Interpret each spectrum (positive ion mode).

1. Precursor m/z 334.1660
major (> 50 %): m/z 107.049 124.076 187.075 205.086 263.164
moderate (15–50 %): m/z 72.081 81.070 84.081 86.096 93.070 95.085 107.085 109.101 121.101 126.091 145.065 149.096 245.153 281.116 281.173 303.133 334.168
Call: Tentative composition C18H24NO5+. This ion alone may not settle the call. Estimated probability 0.73. Elutes at 2.6 min.
Fragment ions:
  m/z 334.168 C18H24NO5+ precursor
  m/z 281.116 C18H17O3+ (loss of 2 H2O + NH3)
  m/z 263.164 C16H23O3+ (loss of C2HNO2)
  m/z 245.153 C16H21O2+ (loss of C2H3NO3)
  m/z 205.086 C12H13O3+
  m/z 187.075 C12H11O2+
  m/z 149.096 C10H13O+
  m/z 145.065 C10H9O+
  m/z 126.091 C7H12NO+
  m/z 124.076 C7H10NO+
  m/z 109.101 C8H13+
  m/z 107.085 C8H11+
  m/z 107.049 C7H7O+
  m/z 95.085 C7H11+
  m/z 93.070 C7H9+
  m/z 86.096 C5H12N+
  m/z 84.081 C5H10N+
  m/z 81.070 C6H9+
  m/z 72.081 C4H10N+

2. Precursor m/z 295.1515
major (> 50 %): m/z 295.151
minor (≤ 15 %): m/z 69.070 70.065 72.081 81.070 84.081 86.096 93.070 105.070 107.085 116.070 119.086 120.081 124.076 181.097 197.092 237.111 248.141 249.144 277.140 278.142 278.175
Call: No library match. No confident formula. By mass alone: 120.081 C8H10N+, 119.086 C9H11+, 116.070 C5H10NO2+, 107.085 C8H11+, 105.070 C8H9+, 93.070 C7H9+, 86.096 C5H12N+, 84.081 C5H10N+, 81.070 C6H9+, 72.081 C4H10N+, 70.065 C4H8N+, 69.070 C5H9+. Possible markers: 120.081 (phenylalanine immonium), 86.096 (leucine or isoleucine immonium), 84.081 (lysine or pipecolate immonium). Elutes at 2.7 min.

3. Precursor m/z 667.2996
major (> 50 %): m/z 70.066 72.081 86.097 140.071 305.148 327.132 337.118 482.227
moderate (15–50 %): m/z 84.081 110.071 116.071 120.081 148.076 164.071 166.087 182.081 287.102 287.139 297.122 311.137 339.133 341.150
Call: Tentative composition C34H43N4O10+. A better scan would help confirm this. Estimated probability 0.73. Elutes at 2.7 min.
Fragment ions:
  m/z 482.227 C26H32N3O6+
  m/z 341.150 C19H21N2O4+
  m/z 339.133 C19H19N2O4+
  m/z 337.118 C19H17N2O4+
  m/z 327.132 C18H19N2O4+
  m/z 305.148 C16H21N2O4+
  m/z 297.122 C17H17N2O3+
  m/z 287.139 C16H19N2O3+
  m/z 287.102 C15H15N2O4+
  m/z 182.081 C9H12NO3+
  m/z 166.087 C9H12NO2+
  m/z 164.071 C9H10NO2+
  m/z 148.076 C9H10NO+
  m/z 140.071 C7H10NO2+
  m/z 120.081 C8H10N+
  m/z 116.071 C5H10NO2+
  m/z 110.071 C5H8N3+
  m/z 86.097 C5H12N+
  m/z 84.081 C5H10N+
  m/z 72.081 C4H10N+
  m/z 70.066 C4H8N+
Possible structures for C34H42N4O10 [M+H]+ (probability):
  Cc1c(C=O)[nH]c(Cc2[nH]c3c(c2C)C(=O)C(C(=O)O)C3c2[nH]c(CC3NC(=O)C(C(O)CO)C3C)c(C)c2CCC(=O)O)c1CCO (in silico), p=7%
  COC(=O)C1C(=O)C2=C(C)C(CC3NC(=O)C(C)=C3CCO)=NC2C1c1[nH]c(CC2NC(=O)C(C(O)CO)=C2C)c(C)c1CCC(=O)O, p=3%
  none of these, p=90%

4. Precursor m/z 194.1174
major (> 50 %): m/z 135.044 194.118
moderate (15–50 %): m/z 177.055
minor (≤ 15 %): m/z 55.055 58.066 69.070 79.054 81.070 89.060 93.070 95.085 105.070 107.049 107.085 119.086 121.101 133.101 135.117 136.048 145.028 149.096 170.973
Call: Tentative composition C11H16NO2+. Estimated probability 0.79. Elutes at 2.7 min.
Fragment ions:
  m/z 194.118 C11H16NO2+ precursor
  m/z 135.117 C10H15+ (loss of CHNO2)
  m/z 135.044 C8H7O2+ (loss of C3H9N)
  m/z 133.101 C10H13+ (loss of CH3NO2)
  m/z 107.085 C8H11+ (loss of C3H5NO2)
  m/z 107.049 C7H7O+ (loss of C4H9NO)
  m/z 105.070 C8H9+ (loss of C3H7NO2)
  m/z 95.085 C7H11+ (loss of C4H5NO2)
  m/z 93.070 C7H9+
  m/z 81.070 C6H9+
  m/z 79.054 C6H7+
  m/z 58.066 C3H8N+
Possible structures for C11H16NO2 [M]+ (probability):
  (4-carboxyphenyl)methyl-trimethylazanium, C[N+](C)(C)Cc1ccc(C(=O)O)cc1, p=16%
  none of these, p=84%

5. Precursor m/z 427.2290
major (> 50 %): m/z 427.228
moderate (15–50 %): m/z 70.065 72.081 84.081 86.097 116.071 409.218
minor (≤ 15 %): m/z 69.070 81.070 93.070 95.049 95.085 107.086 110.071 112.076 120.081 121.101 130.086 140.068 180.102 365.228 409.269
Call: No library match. No confident formula. Losses from the precursor: H2O to 409.218. By mass alone: 120.081 C8H10N+, 116.071 C5H10NO2+, 107.086 C8H11+, 95.085 C7H11+, 93.070 C7H9+, 86.097 C5H12N+, 84.081 C5H10N+, 81.070 C6H9+, 72.081 C4H10N+, 70.065 C4H8N+, 69.070 C5H9+. Possible markers: 120.081 (phenylalanine immonium), 86.097 (leucine or isoleucine immonium), 84.081 (lysine or pipecolate immonium). Elutes at 2.8 min.

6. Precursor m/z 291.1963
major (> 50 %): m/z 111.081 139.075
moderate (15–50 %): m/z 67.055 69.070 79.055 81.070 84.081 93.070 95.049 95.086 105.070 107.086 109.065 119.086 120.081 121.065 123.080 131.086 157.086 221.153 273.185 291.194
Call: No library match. No confident formula. Losses from the precursor: H2O to 273.185. By mass alone: 131.086 C10H11+, 119.086 C9H11+, 107.086 C8H11+, 105.070 C8H9+, 95.086 C7H11+, 93.070 C7H9+, 84.081 C5H10N+, 81.070 C6H9+, 79.055 C6H7+, 69.070 C5H9+, 67.055 C5H7+. Possible markers: 84.081 (lysine or pipecolate immonium). Elutes at 2.8 min.

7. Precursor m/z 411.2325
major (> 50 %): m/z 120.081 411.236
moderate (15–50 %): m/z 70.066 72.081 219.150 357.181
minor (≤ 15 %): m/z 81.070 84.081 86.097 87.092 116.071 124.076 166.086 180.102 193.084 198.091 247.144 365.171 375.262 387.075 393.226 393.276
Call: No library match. Ranked ion formulas (unconfirmed): C17H35N2O9+ (74% of fragment height). By mass alone: 120.081 C8H10N+, 116.071 C5H10NO2+, 87.092 C4H11N2+, 86.097 C5H12N+, 84.081 C5H10N+, 81.070 C6H9+, 72.081 C4H10N+, 70.066 C4H8N+. Possible markers: 120.081 (phenylalanine immonium), 86.097 (leucine or isoleucine immonium), 70.066 (proline immonium). Elutes at 2.8 min.

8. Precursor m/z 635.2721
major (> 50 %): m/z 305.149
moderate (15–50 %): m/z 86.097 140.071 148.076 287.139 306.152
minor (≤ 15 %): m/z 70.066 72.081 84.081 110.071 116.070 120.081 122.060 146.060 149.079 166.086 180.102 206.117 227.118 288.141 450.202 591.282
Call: Ion C33H39N4O9+, likely [M+H]+ of C33H38N4O9; structure open. A better scan would help confirm this. Estimated probability 0.80. Elutes at 2.8 min.
Fragment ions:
  m/z 591.282 C32H39N4O7+ (loss of CO2)
  m/z 450.202 C25H28N3O5+
  m/z 305.149 C16H21N2O4+
  m/z 287.139 C16H19N2O3+
  m/z 206.117 C12H16NO2+
  m/z 180.102 C10H14NO2+
  m/z 148.076 C9H10NO+
  m/z 140.071 C7H10NO2+
  m/z 122.060 C7H8NO+
  m/z 120.081 C8H10N+
  m/z 116.070 C5H10NO2+
  m/z 86.097 C5H12N+
  m/z 84.081 C5H10N+
  m/z 72.081 C4H10N+
  m/z 70.066 C4H8N+

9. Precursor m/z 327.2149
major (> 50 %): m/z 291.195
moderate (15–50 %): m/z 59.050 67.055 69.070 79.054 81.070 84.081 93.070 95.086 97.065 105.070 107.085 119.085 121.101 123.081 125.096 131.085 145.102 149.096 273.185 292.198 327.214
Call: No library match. No confident formula. Losses from the precursor: 2 H2O to 291.195, 3 H2O to 273.185. By mass alone: 145.102 C11H13+, 131.085 C10H11+, 119.085 C9H11+, 107.085 C8H11+, 105.070 C8H9+, 95.086 C7H11+, 93.070 C7H9+, 84.081 C5H10N+, 81.070 C6H9+, 79.054 C6H7+, 69.070 C5H9+, 67.055 C5H7+, 59.050 C3H7O+. Possible markers: 84.081 (lysine or pipecolate immonium). Elutes at 2.9 min.

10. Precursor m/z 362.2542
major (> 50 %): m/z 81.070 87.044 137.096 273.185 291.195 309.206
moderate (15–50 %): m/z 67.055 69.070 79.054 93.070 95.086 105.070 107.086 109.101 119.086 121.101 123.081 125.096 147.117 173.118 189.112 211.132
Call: Tentatively delta14-9-PhytoF, CCC(O)C=CC(O)C1CC(O)C(CCCCCCCC(=O)O)O1 or a related isomer (C18H32O6, [M+NH4]+). Estimated probability 0.59. Elutes at 2.9 min.
Fragment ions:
  m/z 309.206 C18H29O4+ (loss of 2 H2O + NH3)
  m/z 291.195 C18H27O3+ (loss of H9NO3)
  m/z 273.185 C18H25O2+ (loss of H11NO4)
  m/z 189.112 C9H17O4+
  m/z 173.118 C9H17O3+
  m/z 147.117 C11H15+
  m/z 137.096 C9H13O+
  m/z 125.096 C8H13O+
  m/z 123.081 C8H11O+
  m/z 119.086 C9H11+
  m/z 109.101 C8H13+
  m/z 107.086 C8H11+
  m/z 105.070 C8H9+
  m/z 95.086 C7H11+
  m/z 93.070 C7H9+
  m/z 87.044 C4H7O2+
  m/z 81.070 C6H9+
  m/z 79.054 C6H7+
  m/z 69.070 C5H9+
  m/z 67.055 C5H7+
Possible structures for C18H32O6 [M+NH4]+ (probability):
  delta14-10-PhytoF, CCC(O)C=CC1OC(C(O)CCCCCCCC(=O)O)CC1O, p=13%
  delta14-9-PhytoF, CCC(O)C=CC(O)C1CC(O)C(CCCCCCCC(=O)O)O1, p=9%
  delta10-13-PhytoF, CCC1OC(C(O)C=CC(O)CCCCCCCC(=O)O)CC1O, p=4%
  FA 18:2+4O, CCC(O)C1CC(O)C(C=CC(O)CCCCCCCC(=O)O)O1, p=4%
  none of these, p=70%

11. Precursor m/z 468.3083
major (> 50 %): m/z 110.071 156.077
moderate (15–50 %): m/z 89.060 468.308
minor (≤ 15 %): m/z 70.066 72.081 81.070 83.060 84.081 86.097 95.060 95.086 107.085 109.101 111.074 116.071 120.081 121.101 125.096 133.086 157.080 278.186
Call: Tentative composition C24H42N3O6+. A better scan would help confirm this. Estimated probability 0.76. Elutes at 2.9 min.
Fragment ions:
  m/z 468.308 C24H42N3O6+ precursor
  m/z 156.077 C6H10N3O2+
  m/z 120.081 C8H10N+
  m/z 110.071 C5H8N3+
  m/z 86.097 C5H12N+
  m/z 84.081 C5H10N+
  m/z 72.081 C4H10N+
  m/z 70.066 C4H8N+

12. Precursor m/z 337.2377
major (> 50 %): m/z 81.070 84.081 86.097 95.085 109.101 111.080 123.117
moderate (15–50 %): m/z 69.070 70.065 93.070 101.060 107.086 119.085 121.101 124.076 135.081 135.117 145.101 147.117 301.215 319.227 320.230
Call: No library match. No confident formula. Losses from the precursor: H2O to 319.227. By mass alone: 147.117 C11H15+, 145.101 C11H13+, 135.117 C10H15+, 124.076 C7H10NO+, 123.117 C9H15+, 119.085 C9H11+, 109.101 C8H13+, 107.086 C8H11+, 95.085 C7H11+, 93.070 C7H9+, 86.097 C5H12N+, 84.081 C5H10N+, 81.070 C6H9+, 70.065 C4H8N+, 69.070 C5H9+. Possible markers: 86.097 (leucine or isoleucine immonium), 84.081 (lysine or pipecolate immonium), 70.065 (proline immonium). Elutes at 2.9 min.

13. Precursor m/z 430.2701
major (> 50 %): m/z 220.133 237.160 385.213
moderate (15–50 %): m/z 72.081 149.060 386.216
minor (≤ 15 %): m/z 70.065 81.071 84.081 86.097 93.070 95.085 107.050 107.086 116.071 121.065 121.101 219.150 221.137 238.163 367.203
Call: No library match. Ranked ion formulas (unconfirmed): C24H36N3O4+ (89% of fragment height). Losses from the precursor: C2H7N to 385.213. By mass alone: 86.097 C5H12N+, 72.081 C4H10N+. Elutes at 3.0 min.

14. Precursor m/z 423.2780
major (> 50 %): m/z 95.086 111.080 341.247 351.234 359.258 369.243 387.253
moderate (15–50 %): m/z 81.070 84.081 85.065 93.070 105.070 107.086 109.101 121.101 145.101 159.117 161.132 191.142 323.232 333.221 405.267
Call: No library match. No confident formula. Losses from the precursor: H2O to 405.267. By mass alone: 161.132 C12H17+, 159.117 C12H15+, 145.101 C11H13+, 109.101 C8H13+, 107.086 C8H11+, 105.070 C8H9+, 95.086 C7H11+, 93.070 C7H9+, 84.081 C5H10N+, 81.070 C6H9+. Possible markers: 84.081 (lysine or pipecolate immonium). Elutes at 3.0 min.

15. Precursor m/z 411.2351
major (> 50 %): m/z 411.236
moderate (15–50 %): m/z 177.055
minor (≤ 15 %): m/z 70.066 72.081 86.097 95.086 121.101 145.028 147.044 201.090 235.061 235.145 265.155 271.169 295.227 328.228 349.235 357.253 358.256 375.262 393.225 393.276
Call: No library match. No confident formula. Losses from the precursor: H2O to 393.225. By mass alone: 95.086 C7H11+, 86.097 C5H12N+, 72.081 C4H10N+, 70.066 C4H8N+. Possible markers: 86.097 (leucine or isoleucine immonium), 70.066 (proline immonium). Elutes at 3.0 min.

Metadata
Organism or sample type: Mus musculus
Instrument: Q Exactive
Study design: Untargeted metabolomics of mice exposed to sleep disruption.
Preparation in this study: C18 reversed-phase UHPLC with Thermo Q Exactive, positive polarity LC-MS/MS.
Strain: C57BL/6N
Method: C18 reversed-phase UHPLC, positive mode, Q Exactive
Treatment: sleep disruption (group not specified)
Data set: ONR MouseStudy
Repository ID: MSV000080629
